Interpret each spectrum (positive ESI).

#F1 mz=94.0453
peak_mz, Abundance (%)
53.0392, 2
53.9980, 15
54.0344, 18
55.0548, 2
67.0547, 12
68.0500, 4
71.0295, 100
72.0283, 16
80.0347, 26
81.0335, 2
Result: No confident formula. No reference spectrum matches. RT = 168 s

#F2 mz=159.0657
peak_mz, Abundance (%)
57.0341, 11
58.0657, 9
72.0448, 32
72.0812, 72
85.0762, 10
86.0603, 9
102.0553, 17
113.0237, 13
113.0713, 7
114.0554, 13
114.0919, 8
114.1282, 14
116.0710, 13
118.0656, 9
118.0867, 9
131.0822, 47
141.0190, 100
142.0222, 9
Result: Ion formula C7H11O4+; adduct and structure open. Possibly formed in the source. Much of the strong signal is not assigned to this ion. RT = 196 s

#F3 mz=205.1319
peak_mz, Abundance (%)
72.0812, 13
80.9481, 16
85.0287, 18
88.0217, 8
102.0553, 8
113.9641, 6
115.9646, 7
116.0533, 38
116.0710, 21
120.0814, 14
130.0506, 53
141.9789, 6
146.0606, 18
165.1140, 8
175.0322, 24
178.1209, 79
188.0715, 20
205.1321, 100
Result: Ion formula C10H18N2NaO+; adduct and structure open. This ion alone may not settle the call. RT = 170 s

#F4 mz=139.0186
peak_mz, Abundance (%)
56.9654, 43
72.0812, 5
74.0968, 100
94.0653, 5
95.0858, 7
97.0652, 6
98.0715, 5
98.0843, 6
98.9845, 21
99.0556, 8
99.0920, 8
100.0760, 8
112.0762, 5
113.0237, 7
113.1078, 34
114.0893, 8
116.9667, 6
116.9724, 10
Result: No confident formula. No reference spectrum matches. RT = 185 s

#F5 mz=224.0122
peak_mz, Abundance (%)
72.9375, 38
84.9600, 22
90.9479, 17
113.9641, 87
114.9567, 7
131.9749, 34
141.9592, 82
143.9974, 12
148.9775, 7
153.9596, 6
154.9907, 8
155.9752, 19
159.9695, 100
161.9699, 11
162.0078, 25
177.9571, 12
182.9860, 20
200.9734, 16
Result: Likely inorganic or metal-containing ion. RT = 187 s

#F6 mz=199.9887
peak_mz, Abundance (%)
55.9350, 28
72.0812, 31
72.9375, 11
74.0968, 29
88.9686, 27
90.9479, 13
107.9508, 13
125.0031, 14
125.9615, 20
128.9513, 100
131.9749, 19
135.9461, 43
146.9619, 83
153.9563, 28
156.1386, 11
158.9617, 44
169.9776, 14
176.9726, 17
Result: Likely inorganic or metal-containing ion. RT = 172 s

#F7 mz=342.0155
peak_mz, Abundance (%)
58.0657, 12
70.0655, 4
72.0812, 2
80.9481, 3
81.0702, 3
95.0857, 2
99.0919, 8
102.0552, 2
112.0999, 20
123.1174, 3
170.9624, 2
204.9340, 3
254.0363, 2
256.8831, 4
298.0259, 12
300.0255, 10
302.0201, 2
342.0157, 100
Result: Neutral losses: CO2 to 298.0259. Low-mass fragments fit 123.1174 C9H15+, 102.0552 C4H8NO2+, 99.0919 C5H11N2+, 95.0857 C7H11+, 81.0702 C6H9+, 72.0812 C4H10N+, 70.0655 C4H8N+, 58.0657 C3H8N+. No confident formula. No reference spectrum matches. RT = 169 s

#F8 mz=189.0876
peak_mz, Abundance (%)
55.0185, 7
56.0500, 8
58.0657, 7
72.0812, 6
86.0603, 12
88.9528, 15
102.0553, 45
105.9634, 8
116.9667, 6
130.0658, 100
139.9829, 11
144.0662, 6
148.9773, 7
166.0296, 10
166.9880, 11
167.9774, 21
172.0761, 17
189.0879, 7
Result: Ion formula probably C7H13N2O4+. This scan alone may not settle the call. Much of the strong signal is not assigned to this ion. RT = 191 s

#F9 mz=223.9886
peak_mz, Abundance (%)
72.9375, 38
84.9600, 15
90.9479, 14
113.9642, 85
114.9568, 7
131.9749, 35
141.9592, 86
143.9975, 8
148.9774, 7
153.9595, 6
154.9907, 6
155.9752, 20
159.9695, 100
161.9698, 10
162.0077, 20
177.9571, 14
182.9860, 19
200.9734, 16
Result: Likely inorganic or metal-containing ion. RT = 191 s

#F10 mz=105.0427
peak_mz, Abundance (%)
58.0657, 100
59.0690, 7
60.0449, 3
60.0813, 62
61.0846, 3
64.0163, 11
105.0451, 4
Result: Ion formula C4H6N2Na+; adduct and structure open. This ion alone may not settle the call. RT = 179 s

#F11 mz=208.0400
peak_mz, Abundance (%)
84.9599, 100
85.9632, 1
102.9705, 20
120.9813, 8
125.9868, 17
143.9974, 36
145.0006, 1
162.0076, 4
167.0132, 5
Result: Probably not a sample metabolite as such: calcium adduct ion, CaC7H10N3O2+. RT = 185 s

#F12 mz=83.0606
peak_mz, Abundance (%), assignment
51.0720, 2, 
56.0501, 31, C3H6N+ (HCN lost)
57.0705, 2, 
59.0497, 11, 
61.0290, 3, 
71.0589, 2, 
73.0651, 3, 
73.9646, 2, 
74.0968, 10, 
83.0607, 100, C4H7N2+ (precursor)
Result: Tentatively Fomepizole, Cc1cn[nH]c1 (C4H6N2, [M+H]+). Class: Azoles. RT = 182 s.
Chance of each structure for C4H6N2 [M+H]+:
  Fomepizole, Cc1cn[nH]c1 0.62
  4-methylimidazole, Cc1cnc[nH]1 0.06
  other 0.32

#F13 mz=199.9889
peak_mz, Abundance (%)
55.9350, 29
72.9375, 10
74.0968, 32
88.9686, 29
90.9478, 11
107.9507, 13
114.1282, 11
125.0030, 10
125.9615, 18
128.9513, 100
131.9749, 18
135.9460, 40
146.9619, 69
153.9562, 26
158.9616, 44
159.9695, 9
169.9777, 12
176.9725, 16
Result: Likely inorganic or metal-containing ion. RT = 197 s

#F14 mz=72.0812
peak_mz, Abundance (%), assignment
53.0392, 1, 
55.0185, 1, 
55.0548, 60, C4H7+ (NH3 lost)
56.0501, 3, C3H6N+ (CH4 lost)
56.0582, 3, 
57.0579, 20, 
58.0612, 1, 
72.0812, 100, C4H10N+ (precursor)
Result: Ion C4H10N+, likely [M+H]+ of C4H9N; structure open. RT = 171 s

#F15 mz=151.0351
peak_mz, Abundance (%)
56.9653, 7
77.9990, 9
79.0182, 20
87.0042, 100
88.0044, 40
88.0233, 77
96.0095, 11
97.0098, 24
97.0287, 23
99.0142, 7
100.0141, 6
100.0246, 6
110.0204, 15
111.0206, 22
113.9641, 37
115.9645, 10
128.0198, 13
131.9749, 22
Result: Low-mass fragments fit 97.0287 C5H5O2+. No confident formula. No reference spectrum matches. RT = 174 s

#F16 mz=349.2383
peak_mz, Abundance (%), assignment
81.0702, 18, C6H9+
95.0857, 18, C7H11+
97.0651, 38, C6H9O+
107.0859, 15, C8H11+
109.0653, 15, C7H9O+
119.0861, 17, C9H11+
121.0653, 60, C8H9O+
123.0808, 27, C8H11O+
133.1018, 20, C10H13+
135.1175, 19, C10H15+
145.1017, 19, C11H13+
147.1173, 17, C11H15+
173.0967, 14, C12H13O+
173.1332, 19, C13H17+
269.1903, 23, C19H25O+ (C2H8O3 lost)
295.2064, 34, C21H27O+ (3 H2O lost)
313.2165, 28, C21H29O2+ (2 H2O lost)
349.2381, 100, C21H33O4+ (precursor)
Result: Tentatively 20beta-dihydrocorticosterone, CC12CCC(=O)C=C1CCC1C2C(O)CC2(C)C(C(O)CO)CCC12 (C21H32O4, [M+H]+). Class: Steroids and steroid derivatives. RT = 198 s.
Chance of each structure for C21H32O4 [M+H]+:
  20beta-dihydrocorticosterone, CC12CCC(=O)C=C1CCC1C2C(O)CC2(C)C(C(O)CO)CCC12 0.51
  CC12CCC3C(CCC4=CC(=O)CC(O)C43C)C1CCC2C(O)CO 0.05
  other 0.44

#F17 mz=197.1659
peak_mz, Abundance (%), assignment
55.0548, 3, C4H7+
72.0812, 60, C4H10N+
74.0968, 7, C4H12N+
74.9313, 4, 
83.0858, 4, C6H11+
98.0603, 40, C5H8NO+ (C6H13N lost)
99.0637, 3, 
100.0759, 3, C5H10NO+ (C6H11N lost)
106.9923, 3, 
109.1016, 13, C8H13+ (C3H8N2O lost)
113.9642, 4, 
115.0871, 23, C5H11N2O+ (C6H10 lost)
115.9646, 6, 
125.0031, 10, 
133.9686, 3, 
158.0032, 4, 
176.0143, 3, 
197.1659, 100, C11H21N2O+ (precursor)
Result: Ion C11H21N2O+, likely [M+H]+ of C11H20N2O; structure open. RT = 196 s.
Chance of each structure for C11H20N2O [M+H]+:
  N-cyclohexyl-1-pyrrolidinecarboxamide, O=C(NC1CCCCC1)N1CCCC1 0.10
  other 0.90

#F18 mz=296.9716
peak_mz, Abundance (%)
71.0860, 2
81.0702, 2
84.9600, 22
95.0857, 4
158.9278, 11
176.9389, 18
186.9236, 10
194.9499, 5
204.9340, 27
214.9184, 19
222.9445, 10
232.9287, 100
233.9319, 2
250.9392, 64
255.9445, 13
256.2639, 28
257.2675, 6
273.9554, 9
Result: Likely inorganic or metal-containing ion. RT = 188 s

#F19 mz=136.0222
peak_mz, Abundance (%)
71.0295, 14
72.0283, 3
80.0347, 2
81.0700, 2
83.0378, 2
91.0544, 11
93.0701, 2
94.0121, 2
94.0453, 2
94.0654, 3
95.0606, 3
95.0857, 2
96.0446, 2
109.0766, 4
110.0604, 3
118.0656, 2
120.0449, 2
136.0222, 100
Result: Ion formula probably C7H6NS+. The call may need more than this one scan. RT = 180 s

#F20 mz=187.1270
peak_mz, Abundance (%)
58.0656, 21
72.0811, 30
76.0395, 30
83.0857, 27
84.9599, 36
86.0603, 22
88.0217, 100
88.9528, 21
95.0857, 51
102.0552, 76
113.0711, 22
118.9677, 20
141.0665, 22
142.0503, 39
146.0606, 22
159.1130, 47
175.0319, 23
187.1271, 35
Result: Ion formula probably C9H19N2S+. The call may need more than this one scan. Much of the strong signal is not assigned to this ion. RT = 166 s

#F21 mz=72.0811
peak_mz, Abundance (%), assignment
53.0392, 1, 
55.0184, 1, 
55.0548, 59, C4H7+ (NH3 lost)
56.0501, 3, C3H6N+ (CH4 lost)
56.0582, 3, 
57.0579, 20, 
58.0612, 1, 
72.0812, 100, C4H10N+ (precursor)
Result: Ion formula probably C4H10N+. Possibly formed in the source. RT = 197 s

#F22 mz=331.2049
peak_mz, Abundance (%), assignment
57.0705, 25, C4H9+
71.0859, 18, C5H11+
81.0702, 25, C6H9+
83.0858, 18, C6H11+
95.0857, 21, C7H11+
109.1016, 8, C8H13+
123.1173, 17, C9H15+
124.1126, 6, C8H14N+
210.1860, 100, C13H24NO+
211.1895, 14, 
219.0280, 7, 
239.2378, 7, C16H31O+ (N2O2S lost)
251.1466, 7, C15H23OS+ (CH8N2O2 lost)
268.1734, 28, C15H26NOS+ (CH5NO2 lost)
286.1840, 8, C15H28NO2S+ (CH3NO lost)
291.0127, 18, 
314.1791, 24, C16H28NO3S+ (NH3 lost)
331.2054, 59, C16H31N2O3S+ (precursor)
Result: Ion formula probably C16H31N2O3S+. RT = 187 s

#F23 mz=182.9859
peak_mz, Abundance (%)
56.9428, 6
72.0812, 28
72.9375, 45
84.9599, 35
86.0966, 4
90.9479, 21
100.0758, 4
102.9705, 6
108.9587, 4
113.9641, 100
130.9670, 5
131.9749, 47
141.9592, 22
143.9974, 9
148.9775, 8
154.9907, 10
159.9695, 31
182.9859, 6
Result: Likely inorganic or metal-containing ion. RT = 193 s

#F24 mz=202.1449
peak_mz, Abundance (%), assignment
60.0449, 1, 
84.0446, 1, 
84.9599, 2, 
85.0287, 1, 
97.1014, 1, 
114.1282, 100, C7H16N+ (C3H4O3 lost)
115.1315, 7, 
126.0555, 2, 
139.9829, 2, 
144.0451, 1, 
156.1387, 13, C9H18NO+ (CH2O2 lost)
157.1421, 2, 
160.1336, 15, C8H18NO2+ (C2H2O lost)
161.1371, 2, 
162.0078, 1, 
Result: Likely N-Acetylaminooctanoic acid, CCCCCCC(NC(C)=O)C(=O)O (C10H19NO3, [M+H]+). Class: Carboxylic acids and derivatives. RT = 195 s.
Chance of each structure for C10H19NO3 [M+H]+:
  N-Acetylaminooctanoic acid, CCCCCCC(NC(C)=O)C(=O)O 0.73
  other 0.27

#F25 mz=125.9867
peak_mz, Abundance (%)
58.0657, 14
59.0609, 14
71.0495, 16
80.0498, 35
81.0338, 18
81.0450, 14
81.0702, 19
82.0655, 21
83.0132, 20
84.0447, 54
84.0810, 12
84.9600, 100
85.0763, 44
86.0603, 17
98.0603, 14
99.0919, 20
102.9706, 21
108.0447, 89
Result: No confident formula. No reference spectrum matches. RT = 192 s

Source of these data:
Sample origin: Mus musculus
MS platform: Q Exactive
Preparation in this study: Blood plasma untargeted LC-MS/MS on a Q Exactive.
Time: 10 weeks
Material: blood plasma
Data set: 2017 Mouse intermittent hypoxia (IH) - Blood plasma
